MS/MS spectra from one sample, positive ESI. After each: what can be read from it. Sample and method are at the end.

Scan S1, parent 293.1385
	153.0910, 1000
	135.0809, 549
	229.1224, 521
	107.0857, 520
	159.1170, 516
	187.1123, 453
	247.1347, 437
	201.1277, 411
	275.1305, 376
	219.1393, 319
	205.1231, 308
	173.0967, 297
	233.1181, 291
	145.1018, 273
Ion C16H21O5+, likely [M+H]+ of C16H20O5; structure open. RT = 5.5 min.
Annotated peaks: 107.0857: C8H11+; 135.0809: C9H11O+; 145.1018: C11H13+; 153.0910: C9H13O2+; 159.1170: C12H15+; 173.0967: C12H13O+; 187.1123: C13H15O+; 201.1277: C14H17O+ loss of C2H4O4; 205.1231: C13H17O2+ loss of C3H4O3; 219.1393: C14H19O2+ loss of C2H2O3; 229.1224: C15H17O2+ loss of CH2O2 + H2O; 233.1181: C14H17O3+ loss of C2H4O2; 247.1347: C15H19O3+ loss of CH2O2
Structure candidates for C16H20O5 [M+H]+, most likely first: CC1C2(C)C(=O)OCC2(C)C23CC4OC4(C)C12CC(=O)O3 (0.10); not listed (0.90)

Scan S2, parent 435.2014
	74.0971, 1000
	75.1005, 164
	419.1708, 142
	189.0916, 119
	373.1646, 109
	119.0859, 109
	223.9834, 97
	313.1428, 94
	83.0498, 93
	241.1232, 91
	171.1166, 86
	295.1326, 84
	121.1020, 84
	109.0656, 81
Tentative composition C23H31O8+. Much of the strong signal is not assigned to this ion. RT = 5.5 min

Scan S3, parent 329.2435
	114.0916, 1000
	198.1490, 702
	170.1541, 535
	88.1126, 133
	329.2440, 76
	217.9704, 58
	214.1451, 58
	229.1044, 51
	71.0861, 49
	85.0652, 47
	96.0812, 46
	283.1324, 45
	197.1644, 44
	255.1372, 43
Ion C17H33N2O4+, likely [M+H]+ of C17H32N2O4; structure open. RT = 5.4 min.
Annotated peaks: 71.0861: C5H11+; 85.0652: C5H9O+; 88.1126: C5H14N+; 96.0812: C6H10N+; 114.0916: C6H12NO+; 170.1541: C10H20NO+; 198.1490: C11H20NO2+; 214.1451: C11H20NO3+; 329.2440: C17H33N2O4+ precursor

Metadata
Source given for the study: environmental samples
Instrument: Q Exactive HF
Preparation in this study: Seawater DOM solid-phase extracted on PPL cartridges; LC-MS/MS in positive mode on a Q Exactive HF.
Run details: method: LC-MS/MS positive mode, Q Exactive HF; extract: PPL solid-phase extraction; material: seawater dissolved organic matter; setting: incubation experiment E1
Study: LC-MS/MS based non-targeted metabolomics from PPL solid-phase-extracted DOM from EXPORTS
